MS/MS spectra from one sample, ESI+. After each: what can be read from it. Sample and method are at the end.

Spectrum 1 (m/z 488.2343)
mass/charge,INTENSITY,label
56.050,9,C3H6N+
60.045,24,C2H6NO+
70.065,10,C4H8N+
82.979,6,
84.081,100,C5H10N+
129.102,85,C6H13N2O+
164.866,8,
226.119,15,C10H16N3O3+
274.219,7,
332.164,7,
339.406,7,
354.667,6,
488.236,36,C20H34N5O9+ precursor
Result: Likely Ac-SDKP, CC(=O)NC(CO)C(=O)NC(CC(=O)O)C(=O)NC(CCCCN)C(=O)N1CCCC1C(=O)O or a close isomer (C20H33N5O9, [M+H]+). Class: Polypeptides. Retention 2.5 min.
Possible structures for C20H33N5O9 [M+H]+ (probability): Ac-SDKP, CC(=O)NC(CO)C(=O)NC(CC(=O)O)C(=O)NC(CCCCN)C(=O)N1CCCC1C(=O)O: 70%; something else: 30%

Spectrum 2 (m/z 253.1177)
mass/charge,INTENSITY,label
50.015,5,
51.023,21,C4H3+
55.935,31,
56.965,22,
57.070,8,C4H9+
70.065,7,C4H8N+
103.054,5,C8H7+
120.081,100,C8H10N+
121.084,8,
236.072,7,
247.967,6,
253.118,5,C12H17N2O4+ precursor
Result: Likely formula C12H16N2O4 ([M+H]+, ion C12H17N2O4+). Class: Carboxylic acids and derivatives. Retention 2.7 min.
Possible structures for C12H16N2O4 [M+H]+ (probability): H-Phe-Ser-OH, NC(Cc1ccccc1)C(=O)NC(CO)C(=O)O: 34%; Ser-phe, NC(CO)C(=O)NC(Cc1ccccc1)C(=O)O: 3%; something else: 63%

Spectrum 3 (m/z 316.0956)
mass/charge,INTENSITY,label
56.965,31,
58.995,8,C2H3S+
67.042,36,
84.046,4,
84.960,24,
100.021,100,C4H6NS+
203.048,42,C7H11N2O3S+
213.068,7,
222.978,5,
249.103,5,
316.095,37,C12H18N3O5S+ precursor
Result: Best ion formula, uncertain: C12H18N3O5S+. Retention 2.8 min.

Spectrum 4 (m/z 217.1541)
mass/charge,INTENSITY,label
50.016,61,C4H2+•
51.023,86,C4H3+
52.027,9,
53.039,55,C4H5+
54.042,5,
55.055,8,C4H7+
57.070,17,C4H9+
72.081,28,C4H10N+
77.039,5,C6H5+
95.049,100,C6H7O+
96.053,13,
105.045,16,C6H5N2+
142.996,57,
160.023,61,
Result: Best ion formula, uncertain: C10H21N2O3+. This spectrum alone may not be enough to confirm it. Retention 2.8 min.
Possible structures for C10H20N2O3 [M+H]+ (probability): Valylvaline, CC(C)C(N)C(=O)NC(C(=O)O)C(C)C: 11%; something else: 89%

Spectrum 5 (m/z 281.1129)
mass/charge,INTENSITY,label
51.023,18,C4H3+
53.039,5,C4H5+
95.049,10,C6H7O+
120.081,100,C8H10N+
281.114,4,C13H17N2O5+ precursor
Result: [M+H]+ of C13H16N2O5; a weak lead is H-phe-asp-oh, NC(Cc1ccccc1)C(=O)NC(CC(=O)O)C(=O)O or something close to it. Class: Carboxylic acids and derivatives. Retention 3.0 min.
Possible structures for C13H16N2O5 [M+H]+ (probability): H-phe-asp-oh, NC(Cc1ccccc1)C(=O)NC(CC(=O)O)C(=O)O: 67%; something else: 33%

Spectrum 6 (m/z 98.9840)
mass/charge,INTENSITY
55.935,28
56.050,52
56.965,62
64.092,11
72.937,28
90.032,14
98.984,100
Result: Likely inorganic or metal-containing ion. Retention 3.3 min.

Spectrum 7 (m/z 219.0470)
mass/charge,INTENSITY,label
50.016,49,C4H2+•
51.023,54,C4H3+
53.039,46,C4H5+
56.965,31,
63.943,6,
67.055,5,C5H7+
70.029,6,
77.039,7,C6H5+ phenyl
90.055,50,
95.049,100,C6H7O+
105.045,7,
116.034,7,
141.000,29,C6H5O2S+ from *S(=O)(=O)c1ccccc1
148.095,5,
190.198,5,
194.944,8,
202.108,18,
219.047,34,C12H11O2S+ precursor
Result: [M+H]+ of C12H10O2S, probably Diphenylsulfone, O=S(=O)(c1ccccc1)c1ccccc1. Class: Benzene and substituted derivatives. Retention 3.4 min.
Possible structures for C12H10O2S [M+H]+ (probability): Diphenylsulfone, O=S(=O)(c1ccccc1)c1ccccc1: 90%; something else: 10%

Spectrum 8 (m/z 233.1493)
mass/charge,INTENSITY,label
55.043,4,
56.050,37,C3H6N+
56.965,35,
58.065,7,C3H8N+
74.060,100,C3H8NO+
84.960,17,
86.096,28,C5H12N+
99.108,4,
130.064,4,C9H8N+
130.134,4,
132.101,15,C6H14NO2+
187.144,11,C9H19N2O2+ (CH2O2 lost)
233.149,24,C10H21N2O4+ precursor
Result: Likely formula C10H20N2O4 ([M+H]+, ion C10H21N2O4+). Class: Carboxylic acids and derivatives. Retention 3.7 min.
Possible structures for C10H20N2O4 [M+H]+ (probability): Threonylleucine, CC(C)CC(NC(=O)C(N)C(C)O)C(=O)O: 30%; Thr-Ile, CCC(C)C(NC(=O)C(N)C(C)O)C(=O)O: 10%; something else: 60%

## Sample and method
Organism or sample type: Homo sapiens
Mass spectrometer: Q Exactive
Study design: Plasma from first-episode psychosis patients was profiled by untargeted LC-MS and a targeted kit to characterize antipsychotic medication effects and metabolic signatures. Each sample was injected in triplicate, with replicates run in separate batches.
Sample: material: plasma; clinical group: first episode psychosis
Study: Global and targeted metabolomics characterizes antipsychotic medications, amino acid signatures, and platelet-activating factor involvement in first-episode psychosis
